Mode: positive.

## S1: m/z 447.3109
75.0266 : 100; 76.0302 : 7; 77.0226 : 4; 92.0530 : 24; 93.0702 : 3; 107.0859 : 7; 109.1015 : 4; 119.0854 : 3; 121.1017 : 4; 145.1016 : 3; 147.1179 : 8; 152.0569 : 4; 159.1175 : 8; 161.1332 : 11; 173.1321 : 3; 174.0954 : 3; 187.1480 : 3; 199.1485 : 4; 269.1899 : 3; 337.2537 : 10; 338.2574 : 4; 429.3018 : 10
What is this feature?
Best ion formula, uncertain: C27H43O5+. This scan alone may not settle the call. Much of the strong signal is not assigned to this ion. tR 280 s.

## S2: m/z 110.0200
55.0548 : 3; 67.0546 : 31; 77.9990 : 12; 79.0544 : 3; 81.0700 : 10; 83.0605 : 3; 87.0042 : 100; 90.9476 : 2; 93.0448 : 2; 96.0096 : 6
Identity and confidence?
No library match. No confident formula. tR 280 s.

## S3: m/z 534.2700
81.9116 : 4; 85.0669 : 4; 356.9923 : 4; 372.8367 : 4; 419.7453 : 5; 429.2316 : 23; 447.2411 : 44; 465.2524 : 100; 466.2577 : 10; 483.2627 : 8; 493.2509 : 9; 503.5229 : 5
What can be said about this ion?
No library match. Ranked ion formulas (unconfirmed): C28H40NO9+, score 0.35. tR 280 s.

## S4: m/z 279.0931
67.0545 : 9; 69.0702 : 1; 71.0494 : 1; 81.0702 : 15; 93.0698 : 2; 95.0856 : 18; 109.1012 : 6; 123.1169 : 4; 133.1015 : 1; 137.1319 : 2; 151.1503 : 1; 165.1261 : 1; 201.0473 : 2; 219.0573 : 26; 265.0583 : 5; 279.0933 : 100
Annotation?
Ion formula C18H16OP+; adduct and structure open. tR 287 s.

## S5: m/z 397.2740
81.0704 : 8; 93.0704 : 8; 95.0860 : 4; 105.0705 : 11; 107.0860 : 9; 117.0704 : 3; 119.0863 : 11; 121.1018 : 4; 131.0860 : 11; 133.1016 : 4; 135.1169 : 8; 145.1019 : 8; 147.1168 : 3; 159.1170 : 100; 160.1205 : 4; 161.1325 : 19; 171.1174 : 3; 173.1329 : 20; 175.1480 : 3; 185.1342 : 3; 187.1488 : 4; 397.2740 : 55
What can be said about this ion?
Best ion formula, uncertain: C26H37O3+. tR 288 s.
Peak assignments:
  81.0704: C6H9+
  93.0704: C7H9+
  105.0705: C8H9+
  107.0860: C8H11+
  119.0863: C9H11+
  131.0860: C10H11+
  133.1016: C10H13+
  135.1169: C10H15+
  145.1019: C11H13+
  159.1170: C12H15+
  161.1325: C12H17+
  173.1329: C13H17+
  187.1488: C14H19+
  397.2740: precursor

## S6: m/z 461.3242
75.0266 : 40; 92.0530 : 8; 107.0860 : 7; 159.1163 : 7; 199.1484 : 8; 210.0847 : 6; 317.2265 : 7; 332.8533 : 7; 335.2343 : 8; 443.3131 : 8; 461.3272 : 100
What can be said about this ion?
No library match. No confident formula. Losses from the precursor: H2O to 443.3131. By mass alone: 159.1163 C12H15+, 107.0860 C8H11+. tR 289 s.

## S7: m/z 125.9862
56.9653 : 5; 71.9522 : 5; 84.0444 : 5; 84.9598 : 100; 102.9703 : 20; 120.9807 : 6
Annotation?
Probably not a sample metabolite as such: calcium adduct ion, CaC3H4NO2+. tR 291 s.

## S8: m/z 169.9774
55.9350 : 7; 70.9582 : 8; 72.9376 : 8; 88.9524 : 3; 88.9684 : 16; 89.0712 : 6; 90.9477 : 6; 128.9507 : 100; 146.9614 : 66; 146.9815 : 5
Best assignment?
Reads as inorganic or metal-containing ion. tR 293 s.

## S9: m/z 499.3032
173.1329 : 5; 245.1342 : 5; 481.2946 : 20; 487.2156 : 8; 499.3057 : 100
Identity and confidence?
Best ion formula, uncertain: C28H44NaO6+. tR 301 s.

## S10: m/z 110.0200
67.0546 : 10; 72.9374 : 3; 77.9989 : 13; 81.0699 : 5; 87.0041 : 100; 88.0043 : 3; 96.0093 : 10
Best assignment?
Probably not a sample metabolite as such: magnesium adduct ion, MgC2H4N3O+. This scan alone may not settle the call. tR 302 s.

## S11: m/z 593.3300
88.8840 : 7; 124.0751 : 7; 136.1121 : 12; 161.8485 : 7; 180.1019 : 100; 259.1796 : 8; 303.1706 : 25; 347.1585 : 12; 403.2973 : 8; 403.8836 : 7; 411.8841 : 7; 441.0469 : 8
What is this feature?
Tentatively Urobilinogen, CCC1=C(C)C(Cc2[nH]c(Cc3[nH]c(CC4NC(=O)C(C)=C4CC)c(C)c3CCC(=O)O)c(CCC(=O)O)c2C)NC1=O (C33H44N4O6, [M+H]+). tR 303 s.
Candidates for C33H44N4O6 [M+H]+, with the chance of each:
  Urobilinogen, CCC1=C(C)C(Cc2[nH]c(Cc3[nH]c(CC4NC(=O)C(C)=C4CC)c(C)c3CCC(=O)O)c(CCC(=O)O)c2C)NC1=O, p=57%
  CCC1=C(C)C(Cc2[nH]c(Cc3[nH]c(CC4NC(=O)C(CC)=C4C)c(C)c3CCC(=O)O)c(CCC(=O)O)c2C)NC1=O, p=8%
  something else, p=35%
Peak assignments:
  124.0751: C7H10NO+
  136.1121: C9H14N+
  180.1019: C10H14NO2+
  259.1796: C16H23N2O+
  303.1706: C17H23N2O3+

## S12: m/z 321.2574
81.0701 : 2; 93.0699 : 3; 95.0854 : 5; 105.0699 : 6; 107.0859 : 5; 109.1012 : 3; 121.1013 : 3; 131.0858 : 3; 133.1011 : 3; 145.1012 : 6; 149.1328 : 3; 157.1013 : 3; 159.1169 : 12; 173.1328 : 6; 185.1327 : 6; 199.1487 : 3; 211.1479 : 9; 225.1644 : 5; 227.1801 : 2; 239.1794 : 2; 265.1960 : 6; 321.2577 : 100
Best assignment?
Best ion formula, uncertain: C24H33+. This scan alone may not settle the call. tR 304 s.
Peak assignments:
  81.0701: C6H9+
  93.0699: C7H9+
  95.0854: C7H11+
  105.0699: C8H9+
  107.0859: C8H11+
  109.1012: C8H13+
  121.1013: C9H13+
  131.0858: C10H11+
  133.1011: C10H13+
  145.1012: C11H13+
  149.1328: C11H17+
  157.1013: C12H13+
  159.1169: C12H15+
  173.1328: C13H17+
  185.1327: C14H17+
  199.1487: C15H19+
  211.1479: C16H19+
  225.1644: C17H21+
  227.1801: C17H23+
  239.1794: C18H23+
  265.1960: C20H25+
  321.2577: precursor

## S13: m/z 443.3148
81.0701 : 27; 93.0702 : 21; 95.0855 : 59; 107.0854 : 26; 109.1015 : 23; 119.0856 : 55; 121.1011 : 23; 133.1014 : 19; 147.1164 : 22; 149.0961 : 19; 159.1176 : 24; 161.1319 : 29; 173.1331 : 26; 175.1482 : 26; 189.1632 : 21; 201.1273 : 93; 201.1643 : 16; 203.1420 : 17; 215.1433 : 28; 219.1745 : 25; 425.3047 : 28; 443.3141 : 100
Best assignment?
Likely formula C28H42O4 ([M+H]+, ion C28H43O4+). tR 304 s.
Candidates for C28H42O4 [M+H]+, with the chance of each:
  Triptocalline A, CC1=C2CCC3C(C)(CCC4(C)C5CC(C)C(=O)C(O)C5(C)CCC34C)C2CC(O)C1=O, p=23%
  something else, p=77%
Peak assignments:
  81.0701: C6H9+
  93.0702: C7H9+
  95.0855: C7H11+
  107.0854: C8H11+
  109.1015: C8H13+
  119.0856: C9H11+
  121.1011: C9H13+
  133.1014: C10H13+
  147.1164: C11H15+
  149.0961: C10H13O+
  159.1176: C12H15+
  161.1319: C12H17+
  173.1331: C13H17+
  175.1482: C13H19+
  189.1632: C14H21+
  201.1273: C14H17O+
  201.1643: C15H21+
  215.1433: C15H19O+
  219.1745: C15H23O+
  425.3047: C28H41O3+
  443.3141: precursor

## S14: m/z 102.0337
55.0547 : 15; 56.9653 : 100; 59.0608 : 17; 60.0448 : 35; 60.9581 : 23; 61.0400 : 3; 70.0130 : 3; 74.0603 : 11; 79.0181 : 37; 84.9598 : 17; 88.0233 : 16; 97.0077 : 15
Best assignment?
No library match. No confident formula. tR 305 s.

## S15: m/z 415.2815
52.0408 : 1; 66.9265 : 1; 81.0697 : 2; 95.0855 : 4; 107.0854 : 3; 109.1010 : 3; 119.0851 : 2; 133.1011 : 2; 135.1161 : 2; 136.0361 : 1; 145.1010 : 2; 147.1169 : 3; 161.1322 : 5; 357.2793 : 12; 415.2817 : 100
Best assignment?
Likely formula C24H40O4 ([M+Na]+, ion C24H40NaO4+). tR 305 s.
Candidates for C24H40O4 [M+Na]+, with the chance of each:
  Avideoxycholic acid, CC(CCC(=O)O)C1C(O)CC2C3CCC4CC(O)CCC4(C)C3CCC21C, p=6%
  CC(CCC(=O)O)C1CCC2C3CCC4CC(O)CCC4(C)C3C(O)CC12C, p=6%
  11beta,12beta-Dihydroxy-5beta-cholan-24-oic Acid, CC(CCC(=O)O)C1CCC2C3CCC4CCCCC4(C)C3C(O)C(O)C12C, p=6%
  Deoxycholic acid, CC(CCC(=O)O)C1CCC2C3CCC4CC(O)CCC4(C)C3CC(O)C12C, p=5%
  Isodeoxycholic acid, CC(CCC(=O)O)C1CCC2C3C(O)CC4CCCCC4(C)C3CC(O)C12C, p=4%
  something else, p=73%
Peak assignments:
  81.0697: C6H9+
  95.0855: C7H11+
  107.0854: C8H11+
  109.1010: C8H13+
  119.0851: C9H11+
  133.1011: C10H13+
  135.1161: C10H15+
  145.1010: C11H13+
  147.1169: C11H15+
  161.1322: C12H17+
  357.2793: C24H37O2+
  415.2817: precursor

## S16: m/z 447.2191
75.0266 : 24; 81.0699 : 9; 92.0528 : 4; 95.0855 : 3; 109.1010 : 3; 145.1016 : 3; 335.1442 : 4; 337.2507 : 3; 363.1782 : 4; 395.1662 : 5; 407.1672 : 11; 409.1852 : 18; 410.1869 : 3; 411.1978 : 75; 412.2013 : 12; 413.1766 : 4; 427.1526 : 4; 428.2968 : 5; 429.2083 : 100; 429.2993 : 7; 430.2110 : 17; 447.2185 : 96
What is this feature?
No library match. Ranked ion formulas (unconfirmed): C25H35O5S+, score 0.21. Losses from the precursor: H2O to 429.2083, 2 H2O to 411.1978. By mass alone: 81.0699 C6H9+. tR 308 s.

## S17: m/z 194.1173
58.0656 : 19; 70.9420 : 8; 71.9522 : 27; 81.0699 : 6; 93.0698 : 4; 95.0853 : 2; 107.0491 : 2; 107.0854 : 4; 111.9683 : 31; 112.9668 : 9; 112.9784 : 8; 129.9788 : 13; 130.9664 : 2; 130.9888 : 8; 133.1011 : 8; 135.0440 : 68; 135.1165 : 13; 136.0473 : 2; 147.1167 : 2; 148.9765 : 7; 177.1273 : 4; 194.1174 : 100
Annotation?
Likely formula C11H16NO2 ([M]+, ion C11H16NO2+). tR 313 s.
Candidates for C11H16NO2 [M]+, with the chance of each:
  (4-carboxyphenyl)methyl-trimethylazanium, C[N+](C)(C)Cc1ccc(C(=O)O)cc1, p=48%
  (3-carboxyphenyl)methyl-trimethylazanium, C[N+](C)(C)Cc1cccc(C(=O)O)c1, p=3%
  something else, p=49%
Peak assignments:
  58.0656: C3H8N+
  81.0699: C6H9+
  93.0698: C7H9+
  107.0854: C8H11+
  133.1011: C10H13+
  135.0440: C8H7O2+
  135.1165: C10H15+
  194.1174: precursor

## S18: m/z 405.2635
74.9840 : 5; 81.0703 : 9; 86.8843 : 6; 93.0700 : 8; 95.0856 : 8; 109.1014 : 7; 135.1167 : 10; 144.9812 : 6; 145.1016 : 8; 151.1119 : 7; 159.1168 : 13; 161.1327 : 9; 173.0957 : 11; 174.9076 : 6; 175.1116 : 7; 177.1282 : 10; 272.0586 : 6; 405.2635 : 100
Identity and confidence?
[M+H]+ of C24H36O5; a weak lead is 6,7-diketolithocholic acid, CC(CCC(=O)O)C1CCC2C3C(=O)C(=O)C4CC(O)CCC4(C)C3CCC12C or something close to it. tR 315 s.
Candidates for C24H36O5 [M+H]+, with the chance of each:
  6,7-diketolithocholic acid, CC(CCC(=O)O)C1CCC2C3C(=O)C(=O)C4CC(O)CCC4(C)C3CCC12C, p=14%
  2beta,3beta-Dihydroxy-6-oxo-5alpha-chol-7-en-24-oic acid, CC(CCC(=O)O)C1CCC2C3=CC(=O)C4CC(O)C(O)CC4(C)C3CCC21C, p=14%
  CC(CCC(=O)O)C1CCC2C3CCC4CC(O)C(=O)C(=O)C4(C)C3CCC12C, p=6%
  something else, p=66%
Peak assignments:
  81.0703: C6H9+
  93.0700: C7H9+
  95.0856: C7H11+
  109.1014: C8H13+
  135.1167: C10H15+
  145.1016: C11H13+
  151.1119: C10H15O+
  159.1168: C12H15+
  161.1327: C12H17+
  173.0957: C12H13O+
  175.1116: C12H15O+
  177.1282: C12H17O+
  405.2635: precursor

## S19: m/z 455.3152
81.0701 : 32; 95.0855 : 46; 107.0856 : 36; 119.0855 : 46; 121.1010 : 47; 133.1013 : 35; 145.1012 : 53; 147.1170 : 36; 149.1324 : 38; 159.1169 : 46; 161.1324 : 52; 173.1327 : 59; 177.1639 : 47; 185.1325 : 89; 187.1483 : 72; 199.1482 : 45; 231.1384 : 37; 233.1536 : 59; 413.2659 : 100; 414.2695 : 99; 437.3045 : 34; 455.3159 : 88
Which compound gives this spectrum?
Best ion formula, uncertain: C29H43O4+. tR 315 s.
Peak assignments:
  81.0701: C6H9+
  95.0855: C7H11+
  107.0856: C8H11+
  119.0855: C9H11+
  121.1010: C9H13+
  133.1013: C10H13+
  145.1012: C11H13+
  147.1170: C11H15+
  149.1324: C11H17+
  159.1169: C12H15+
  161.1324: C12H17+
  173.1327: C13H17+
  177.1639: C13H21+
  185.1325: C14H17+
  187.1483: C14H19+
  199.1482: C15H19+
  231.1384: C15H19O2+
  233.1536: C15H21O2+
  437.3045: C29H41O3+
  455.3159: precursor

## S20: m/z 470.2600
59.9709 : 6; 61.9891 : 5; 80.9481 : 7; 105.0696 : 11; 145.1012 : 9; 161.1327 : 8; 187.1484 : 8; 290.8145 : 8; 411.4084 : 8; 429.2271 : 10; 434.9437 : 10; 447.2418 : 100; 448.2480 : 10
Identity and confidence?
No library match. No confident formula. By mass alone: 161.1327 C12H17+, 145.1012 C11H13+, 105.0696 C8H9+. tR 317 s.

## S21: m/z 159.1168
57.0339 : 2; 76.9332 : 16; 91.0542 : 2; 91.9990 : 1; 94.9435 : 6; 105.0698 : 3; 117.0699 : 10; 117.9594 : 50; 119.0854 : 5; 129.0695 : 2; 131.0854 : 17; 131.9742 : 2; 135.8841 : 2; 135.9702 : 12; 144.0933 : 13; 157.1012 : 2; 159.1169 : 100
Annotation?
Ion formula C12H15+; adduct and structure open. This scan alone may not settle the call. tR 317 s.

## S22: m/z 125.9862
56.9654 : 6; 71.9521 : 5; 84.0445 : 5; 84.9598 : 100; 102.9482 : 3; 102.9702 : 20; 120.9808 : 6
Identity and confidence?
Probably not a sample metabolite as such: calcium adduct ion, CaC3H4NO2+. tR 323 s.

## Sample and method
Organism or sample type: Rattus
Mass spectrometer: Q Exactive
Preparation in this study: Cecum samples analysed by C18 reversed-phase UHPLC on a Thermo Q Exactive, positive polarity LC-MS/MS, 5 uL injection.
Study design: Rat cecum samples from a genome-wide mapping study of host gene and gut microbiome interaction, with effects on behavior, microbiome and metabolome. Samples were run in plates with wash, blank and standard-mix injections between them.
Material: cecum
Method: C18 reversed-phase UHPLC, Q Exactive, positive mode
Data set: SEED - Rat Cecum
Tags: SEED, CMI, rat, cecum
